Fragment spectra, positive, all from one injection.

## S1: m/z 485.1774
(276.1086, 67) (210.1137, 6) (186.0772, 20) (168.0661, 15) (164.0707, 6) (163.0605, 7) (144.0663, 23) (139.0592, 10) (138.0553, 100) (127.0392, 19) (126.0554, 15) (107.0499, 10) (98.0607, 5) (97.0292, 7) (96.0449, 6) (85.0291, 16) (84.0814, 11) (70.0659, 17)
Ranked ion formulas (unconfirmed): C21H29N2O11+, score 0.71. Assuming C21H29N2O11+: assigned ions: 276.1086 C11H18NO7+, 210.1137 C11H16NO3+, 186.0772 C8H12NO4+, 168.0661 C8H10NO3+, 164.0707 C9H10NO2+, 163.0605 C6H11O5+, 144.0663 C6H10NO3+, 138.0553 C7H8NO2+, 127.0392 C6H7O3+, 126.0554 C6H8NO2+, 107.0499 C7H7O+, 98.0607 C5H8NO+, 97.0292 C5H5O2+, 96.0449 C5H6NO+, 85.0291 C4H5O2+, 84.0814 C5H10N+, 70.0659 C4H8N+. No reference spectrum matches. tR 2.1 min.

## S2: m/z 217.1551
(200.1286, 27)[C10H18NO3+ (NH3 lost)] (200.0919, 46) (199.0871, 40) (172.0973, 38)[C8H14NO3+ (C2H7N lost)] (158.0815, 19)[C7H12NO3+ (C3H9N lost)] (154.1230, 24)[C9H16NO+ (CH5NO2 lost)] (144.1023, 20)[C7H14NO2+ (C3H7NO lost)] (130.0867, 16)[C6H12NO2+ (C4H9NO lost)] (123.0446, 32) (112.0763, 100)[C6H10NO+ (C4H11NO2 lost)] (98.0607, 15)[C5H8NO+ (C5H13NO2 lost)] (97.0291, 25)[C5H5O2+ (C5H16N2O lost)] (96.0451, 35)[C5H6NO+ (C5H15NO2 lost)] (86.0608, 22)[C4H8NO+ (C6H13NO2 lost)] (85.0292, 16)[C4H5O2+ (C6H16N2O lost)] (84.0815, 83)[C5H10N+ (C5H11NO3 lost)] (73.0656, 16)[C4H9O+ (C6H12N2O2 lost)] (70.0659, 25)[C4H8N+ (C6H13NO3 lost)]
Ion C10H21N2O3+, likely [M+H]+ of C10H20N2O3; structure open. tR 1.6 min.

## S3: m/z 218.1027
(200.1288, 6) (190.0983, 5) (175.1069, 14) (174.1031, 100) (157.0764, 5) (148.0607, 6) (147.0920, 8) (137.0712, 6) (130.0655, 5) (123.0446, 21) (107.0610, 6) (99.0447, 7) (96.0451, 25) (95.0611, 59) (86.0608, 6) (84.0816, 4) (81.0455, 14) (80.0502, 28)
The ion is C9H16NO5+. This scan alone may not settle the call. Much of the strong signal is not assigned to this ion. tR 1.7 min.

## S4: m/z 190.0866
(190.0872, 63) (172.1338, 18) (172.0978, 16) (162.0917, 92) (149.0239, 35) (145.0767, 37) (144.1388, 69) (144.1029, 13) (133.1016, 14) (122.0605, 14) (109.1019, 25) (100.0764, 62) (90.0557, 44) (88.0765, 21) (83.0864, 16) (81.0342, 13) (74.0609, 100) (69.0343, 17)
Ion formula probably C11H12NO2+. tR 2.5 min.

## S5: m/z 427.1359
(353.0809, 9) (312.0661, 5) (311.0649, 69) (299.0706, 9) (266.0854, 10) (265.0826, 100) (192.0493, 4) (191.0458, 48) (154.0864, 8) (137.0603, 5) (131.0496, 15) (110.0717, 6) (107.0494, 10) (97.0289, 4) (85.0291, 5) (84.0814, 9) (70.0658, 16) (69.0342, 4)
Precursor loses C6H10O5 to 265.0826. By mass alone: 110.0717 C5H8N3+, 107.0494 C7H7O+, 84.0814 C5H10N+, 70.0658 C4H8N+. No confident formula. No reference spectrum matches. tR 2.1 min.

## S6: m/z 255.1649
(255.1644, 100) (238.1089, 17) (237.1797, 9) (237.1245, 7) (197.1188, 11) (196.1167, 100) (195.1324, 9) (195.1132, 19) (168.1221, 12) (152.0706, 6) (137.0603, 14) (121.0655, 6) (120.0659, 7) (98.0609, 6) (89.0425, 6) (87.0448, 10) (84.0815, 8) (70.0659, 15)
By mass alone: 120.0659 C4H10NO3+, 84.0815 C5H10N+, 70.0659 C4H8N+. No confident formula. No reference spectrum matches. tR 1.6 min.

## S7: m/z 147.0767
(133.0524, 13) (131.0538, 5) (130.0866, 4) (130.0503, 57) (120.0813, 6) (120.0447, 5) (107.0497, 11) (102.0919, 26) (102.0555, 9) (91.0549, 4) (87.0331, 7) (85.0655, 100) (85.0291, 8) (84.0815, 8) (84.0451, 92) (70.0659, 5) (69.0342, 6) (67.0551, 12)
Ion C5H11N2O3+, likely [M+H]+ of C5H10N2O3; structure open. tR 1.7 min.

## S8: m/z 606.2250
(409.1334, 6) (392.1290, 22) (391.1247, 100) (247.0819, 21)[C10H15O7+] (206.0745, 9) (205.0714, 94)[C8H13O6+] (188.0638, 8) (187.0607, 97)[C8H11O5+] (169.0501, 7)[C8H9O4+] (163.0605, 5)[C6H11O5+] (145.0500, 37)[C6H9O4+] (127.0396, 73)[C6H7O3+] (109.0291, 97)[C6H5O2+] (99.0448, 21)[C5H7O2+] (97.0292, 32)[C5H5O2+] (85.0292, 61)[C4H5O2+] (81.0343, 40)[C5H5O+] (69.0343, 42)[C4H5O+]
Ion C22H40NO18+, likely [M+NH4]+ of C22H36O18; structure open. Class: Organooxygen compounds. tR 2.6 min.

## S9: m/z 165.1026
(165.1027, 55)[precursor] (149.0601, 2) (148.0759, 2) (138.0552, 3) (137.0712, 4) (131.0497, 3) (124.0398, 22) (121.0654, 3) (120.0813, 100)[C8H10N+ (CH3NO lost)] (120.0450, 12)[C7H6NO+ (C2H7N lost)] (110.0605, 2) (107.0498, 9)[C7H7O+ (C2H6N2 lost)] (103.0548, 5)[C8H7+ (CH6N2O lost)] (99.0083, 2) (96.0451, 6)[C5H6NO+ (C4H7N lost)] (92.0504, 2) (80.0502, 11)[C5H6N+ (C4H7NO lost)] (68.0503, 4)[C4H6N+ (C5H7NO lost)]
The ion is C9H13N2O+. This scan alone may not settle the call. tR 2.2 min.
Structure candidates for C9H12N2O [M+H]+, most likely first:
NC(=O)C(N)Cc1ccccc1 (11%)
none of these (89%)

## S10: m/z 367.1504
(367.1501, 48)[precursor] (262.1041, 34) (245.0775, 23)[C9H13N2O6+ (C8H10O lost)] (244.0940, 33) (205.0713, 22)[C8H13O6+ (C9H10N2O lost)] (187.0607, 42)[C8H11O5+ (C9H12N2O2 lost)] (134.0453, 29)[C4H8NO4+] (127.0395, 39)[C6H7O3+] (109.0289, 22)[C6H5O2+] (107.0497, 100)[C7H7O+] (97.0290, 35)[C5H5O2+] (85.0292, 66)[C4H5O2+] (84.0815, 20)[C5H10N+] (84.0451, 42)[C4H6NO+] (83.0611, 19)[C4H7N2+] (81.0343, 29)[C5H5O+] (70.0659, 34)[C4H8N+] (69.0343, 26)[C4H5O+]
Ion C17H23N2O7+, likely [M+H]+ of C17H22N2O7; structure open. This scan alone may not settle the call. tR 1.6 min.
Structure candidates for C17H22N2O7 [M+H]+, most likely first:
1-beta-D-Glucopyranosyl-L-tryptophan, NC(Cc1cn(C2OC(CO)C(O)C(O)C2O)c2ccccc12)C(=O)O (9%)
Tryptophan 2-C-mannoside, NC(Cc1c(C2OC(CO)C(O)C(O)C2O)[nH]c2ccccc12)C(=O)O (5%)
none of these (86%)

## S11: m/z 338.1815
(338.1813, 61)[precursor] (321.1436, 56) (320.1312, 40) (177.1025, 30) (176.1282, 30)[C8H18NO3+ (C6H10O5 lost)] (137.0603, 66)[C8H9O2+] (124.1000, 67) (116.0713, 20)[C5H10NO2+] (110.0716, 39) (107.0497, 100)[C7H7O+] (101.0604, 93)[C5H9O2+] (88.1127, 54)[C5H14N+] (87.0448, 20)[C4H7O2+] (84.0814, 45)[C5H10N+] (81.0340, 31)[C5H5O+] (74.0608, 68)[C3H8NO+] (73.0655, 61)[C4H9O+] (70.0660, 96)[C4H8N+]
Ion formula probably C14H28NO8+. tR 1.9 min.

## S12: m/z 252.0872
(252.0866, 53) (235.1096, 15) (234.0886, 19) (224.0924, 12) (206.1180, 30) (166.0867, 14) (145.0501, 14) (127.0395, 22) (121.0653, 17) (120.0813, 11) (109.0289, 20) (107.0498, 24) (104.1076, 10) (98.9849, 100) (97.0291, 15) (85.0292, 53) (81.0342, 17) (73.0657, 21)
Precursor loses CO to 224.0924, C3H2O3 to 166.0867. By mass alone: 145.0501 C6H9O4+, 127.0395 C6H7O3+, 121.0653 C8H9O+, 120.0813 C8H10N+, 109.0289 C6H5O2+, 107.0498 C7H7O+, 97.0291 C5H5O2+, 85.0292 C4H5O2+, 81.0342 C5H5O+, 73.0657 C4H9O+. No confident formula. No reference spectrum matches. tR 2.9 min.

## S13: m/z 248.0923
(231.0769, 38) (230.1394, 31) (230.1043, 17) (203.0817, 11) (185.0716, 11) (158.0606, 15)[C10H8NO+ (C3H6O3 lost)] (157.0764, 30) (130.0656, 16)[C9H8N+ (C4H6O4 lost)] (126.0555, 100)[C6H8NO2+ (C7H6O2 lost)] (123.0446, 83)[C7H7O2+ (C6H7NO2 lost)] (108.0449, 32)[C6H6NO+ (C7H8O3 lost)] (98.0608, 31)[C5H8NO+ (C8H6O3 lost)] (97.0291, 14)[C5H5O2+ (C8H9NO2 lost)] (95.0611, 11) (87.0448, 26)[C4H7O2+ (C9H7NO2 lost)] (86.0608, 22)[C4H8NO+ (C9H6O3 lost)] (85.0291, 24)[C4H5O2+ (C9H9NO2 lost)] (69.0343, 11)[C4H5O+ (C9H9NO3 lost)]
Ion formula probably C13H14NO4+. tR 1.6 min.

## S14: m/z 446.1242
(428.1118, 10) (299.0704, 20)[C12H15N2O5S+ (C5H9NO4 lost)] (281.0591, 43) (197.1297, 10)[C10H17N2O2+] (196.0432, 32)[C9H10NO2S+] (154.0868, 43)[C8H12NO2+] (147.1132, 42)[C6H15N2O2+] (144.1025, 36)[C7H14NO2+] (137.0598, 9)[C8H9O2+] (130.0868, 52)[C6H12NO2+] (129.1028, 37)[C6H13N2O+] (107.0498, 27)[C7H7O+] (86.0973, 40)[C5H12N+] (85.0292, 10)[C4H5O2+] (84.0815, 100)[C5H10N+] (84.0449, 25)[C4H6NO+] (72.0817, 62)[C4H10N+] (70.0659, 29)[C4H8N+]
Ion C17H24N3O9S+, likely [M+H]+ of C17H23N3O9S; structure open. Class: Carboxylic acids and derivatives. This scan alone may not settle the call. tR 2.7 min.

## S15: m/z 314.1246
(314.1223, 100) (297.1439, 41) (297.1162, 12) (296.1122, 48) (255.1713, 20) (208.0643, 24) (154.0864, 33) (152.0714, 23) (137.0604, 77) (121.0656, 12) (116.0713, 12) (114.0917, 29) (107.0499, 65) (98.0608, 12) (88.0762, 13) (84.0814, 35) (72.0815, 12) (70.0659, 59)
Precursor loses C6H10O5 to 152.0714. Ranked ion formulas (unconfirmed): C14H20NO7+, score 0.73. The first would be C14H19NO7 as [M+H]+. Assuming C14H20NO7+: assigned ions: 154.0864 C8H12NO2+, 152.0714 C8H10NO2+, 137.0604 C8H9O2+, 121.0656 C8H9O+, 116.0713 C5H10NO2+, 114.0917 C6H12NO+, 107.0499 C7H7O+, 98.0608 C5H8NO+, 88.0762 C4H10NO+, 84.0814 C5H10N+, 72.0815 C4H10N+, 70.0659 C4H8N+. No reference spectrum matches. tR 2.3 min.

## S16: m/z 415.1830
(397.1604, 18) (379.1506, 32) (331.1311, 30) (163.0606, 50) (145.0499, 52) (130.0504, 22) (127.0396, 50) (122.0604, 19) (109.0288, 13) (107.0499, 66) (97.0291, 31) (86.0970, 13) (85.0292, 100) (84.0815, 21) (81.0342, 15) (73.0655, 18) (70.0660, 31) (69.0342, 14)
By mass alone: 130.0504 C5H8NO3+, 127.0396 C6H7O3+, 122.0604 C7H8NO+, 109.0288 C6H5O2+, 107.0499 C7H7O+, 97.0291 C5H5O2+, 86.0970 C5H12N+, 85.0292 C4H5O2+, 84.0815 C5H10N+, 81.0342 C5H5O+, 73.0655 C4H9O+, 69.0342 C4H5O+. Ranked ion formulas (unconfirmed): C17H27N4O8+, score 0.27. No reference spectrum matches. tR 1.8 min.

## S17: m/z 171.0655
(171.0656, 8)[precursor] (154.0866, 7) (140.0427, 14) (139.0394, 100)[C7H7O3+ (CH4O lost)] (130.0869, 3) (126.0918, 5) (126.0555, 5) (112.0763, 3) (112.0479, 6) (111.0446, 66)[C6H7O2+ (C2H4O2 lost)] (89.0716, 17) (86.0608, 15) (83.0863, 4)[C6H11+ (C2O4 lost)] (83.0499, 8)[C5H7O+ (C3H4O3 lost)] (72.0452, 15) (69.0344, 11)[C4H5O+ (C4H6O3 lost)] (68.9980, 5)[C3HO2+ (C5H10O2 lost)] (65.0394, 9)[C5H5+ (C3H6O4 lost)]
Ion C8H11O4+, likely [M+H]+ of C8H10O4; structure open. tR 2.0 min.

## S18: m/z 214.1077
(214.1080, 90)[precursor] (196.0975, 53)[C10H14NO3+ (H2O lost)] (168.1025, 26)[C9H14NO2+ (CH2O2 lost)] (154.0865, 18)[C8H12NO2+ (C2H4O2 lost)] (137.0713, 38) (136.0761, 25)[C8H10NO+ (C2H6O3 lost)] (127.0954, 100) (126.0919, 65)[C7H12NO+ (C3H4O3 lost)] (121.0654, 99)[C8H9O+ (C2H7NO3 lost)] (117.0552, 25)[C5H9O3+ (C5H7NO lost)] (116.0712, 89)[C5H10NO2+ (C5H6O2 lost)] (111.0447, 26)[C6H7O2+ (C4H9NO2 lost)] (98.0610, 17)[C5H8NO+ (C5H8O3 lost)] (86.0607, 21)[C4H8NO+ (C6H8O3 lost)] (85.0848, 68) (84.0815, 93)[C5H10N+ (C5H6O4 lost)] (72.0816, 45)[C4H10N+ (C6H6O4 lost)] (70.0660, 37)[C4H8N+ (C6H8O4 lost)]
The ion is C10H16NO4+. tR 2.1 min.

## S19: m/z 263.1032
(263.1045, 8)[precursor] (247.1085, 4) (246.1361, 4) (246.0907, 4) (228.1235, 2) (158.0652, 8) (157.0613, 100)[C6H9N2O3+ (C7H6O lost)] (127.0872, 19)[C6H11N2O+ (C7H4O3 lost)] (112.0590, 3) (111.0559, 49)[C5H7N2O+ (C8H8O3 lost)] (108.0529, 7) (107.0498, 68)[C7H7O+ (C6H8N2O3 lost)] (101.0602, 2) (98.0608, 2) (97.0291, 4)[C5H5O2+ (C8H10N2O2 lost)] (85.0289, 3) (83.0610, 3) (83.0496, 2)
Ion formula probably C13H15N2O4+. tR 1.7 min.

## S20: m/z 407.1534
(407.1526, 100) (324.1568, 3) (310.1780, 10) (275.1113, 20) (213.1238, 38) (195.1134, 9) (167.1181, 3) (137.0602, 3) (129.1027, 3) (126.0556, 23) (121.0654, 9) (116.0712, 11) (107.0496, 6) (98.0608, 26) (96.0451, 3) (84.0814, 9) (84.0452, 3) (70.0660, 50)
Precursor loses C5H8O4 to 275.1113. By mass alone: 129.1027 C6H13N2O+, 126.0556 C6H8NO2+, 121.0654 C8H9O+, 116.0712 C5H10NO2+, 107.0496 C7H7O+, 98.0608 C5H8NO+, 96.0451 C5H6NO+, 84.0814 C5H10N+, 84.0452 C4H6NO+. No confident formula. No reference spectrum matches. tR 2.6 min.

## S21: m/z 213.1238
(213.1239, 69)[precursor] (196.0981, 67)[C10H14NO3+ (NH3 lost)] (195.1131, 100)[C10H15N2O2+ (H2O lost)] (178.0867, 43)[C10H12NO2+ (H2O + NH3 lost)] (177.1015, 23) (168.1022, 20)[C9H14NO2+ (CH3NO lost)] (168.0660, 57)[C8H10NO3+ (C2H7N lost)] (154.0868, 27)[C8H12NO2+ (C2H5NO lost)] (140.0711, 23)[C7H10NO2+ (C3H7NO lost)] (127.0396, 20)[C6H7O3+ (C4H10N2 lost)] (126.0556, 42)[C6H8NO2+ (C4H9NO lost)] (124.0764, 26)[C7H10NO+ (C3H7NO2 lost)] (111.0450, 20)[C6H7O2+ (C4H10N2O lost)] (98.0608, 54)[C5H8NO+ (C5H9NO2 lost)] (88.0764, 26)[C4H10NO+ (C6H7NO2 lost)] (86.0608, 31)[C4H8NO+ (C6H9NO2 lost)] (84.0816, 19)[C5H10N+ (C5H7NO3 lost)] (70.0660, 34)[C4H8N+ (C6H9NO3 lost)]
Ion C10H17N2O3+, likely [M+H]+ of C10H16N2O3; structure open. tR 2.4 min.

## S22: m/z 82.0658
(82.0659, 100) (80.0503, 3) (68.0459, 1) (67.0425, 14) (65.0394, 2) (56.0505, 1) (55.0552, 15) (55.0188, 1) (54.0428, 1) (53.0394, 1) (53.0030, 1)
Precursor loses NH3 to 65.0394, HCN to 55.0552. By mass alone: 80.0503 C5H6N+. No confident formula. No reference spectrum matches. tR 2.1 min.

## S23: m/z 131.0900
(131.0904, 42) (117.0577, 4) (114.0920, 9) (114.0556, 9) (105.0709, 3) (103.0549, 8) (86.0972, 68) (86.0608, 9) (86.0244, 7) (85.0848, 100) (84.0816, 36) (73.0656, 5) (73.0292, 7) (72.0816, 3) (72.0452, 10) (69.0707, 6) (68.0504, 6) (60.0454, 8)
Precursor loses CH2O2 to 85.0848. By mass alone: 69.0707 C5H9+. No confident formula. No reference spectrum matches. tR 2.4 min.

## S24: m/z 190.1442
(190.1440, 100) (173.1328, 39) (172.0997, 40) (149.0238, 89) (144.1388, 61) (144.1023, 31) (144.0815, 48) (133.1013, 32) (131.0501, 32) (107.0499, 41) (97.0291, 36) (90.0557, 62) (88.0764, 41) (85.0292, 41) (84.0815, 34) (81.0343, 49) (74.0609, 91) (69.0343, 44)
Ion C9H20NO3+, likely [M+H]+ of C9H19NO3; structure open. tR 2.4 min.

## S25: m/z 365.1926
(329.1702, 21) (281.1507, 36)[C14H21N2O4+ (CH8O4 lost)] (276.1085, 61)[C11H18NO7+ (C4H11NO lost)] (259.0932, 18) (239.1509, 15)[C10H23O6+ (C5H6N2O2 lost)] (211.0722, 24) (203.1028, 16)[C8H15N2O4+ (C7H14O4 lost)] (186.0764, 26)[C8H12NO4+ (C7H17NO4 lost)] (168.0662, 37)[C8H10NO3+ (C7H19NO5 lost)] (144.0663, 16)[C6H10NO3+] (138.0554, 100)[C7H8NO2+] (127.0397, 17)[C6H7O3+] (126.0555, 45)[C6H8NO2+] (122.0606, 29)[C7H8NO+] (107.0497, 52)[C7H7O+] (98.0606, 15)[C5H8NO+] (84.0451, 22)[C4H6NO+] (70.0660, 52)[C4H8N+]
Ion formula probably C15H29N2O8+. tR 2.9 min.

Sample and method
Source: Cyrtopodium glutiniferum
MS platform: Q Exactive Plus
Preparation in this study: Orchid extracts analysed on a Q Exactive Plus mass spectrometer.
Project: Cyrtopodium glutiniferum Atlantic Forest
